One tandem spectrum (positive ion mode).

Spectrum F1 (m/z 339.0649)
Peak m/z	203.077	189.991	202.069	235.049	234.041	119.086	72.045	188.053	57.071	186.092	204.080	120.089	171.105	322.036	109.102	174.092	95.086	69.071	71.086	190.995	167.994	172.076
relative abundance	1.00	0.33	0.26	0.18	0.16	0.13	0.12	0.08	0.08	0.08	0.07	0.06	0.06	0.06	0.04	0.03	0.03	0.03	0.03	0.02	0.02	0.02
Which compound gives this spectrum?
Formula candidates: C14H15N2O6S+ (score 0.89, explains 94%). The first would be C14H14N2O6S as [M+H]+. Assuming C14H15N2O6S+: fragment formulas: 234.041 C11H8NO5+, 202.069 C12H12NS+, 188.053 C11H10NS+, 186.092 C12H12NO+, 119.086 C9H11+, 72.045 C3H6NO+, 57.071 C4H9+. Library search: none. RT = 28.5 min

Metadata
Source given for the study: environmental samples
Material: fracking fluid
Method: amino acid targeted analysis
Study: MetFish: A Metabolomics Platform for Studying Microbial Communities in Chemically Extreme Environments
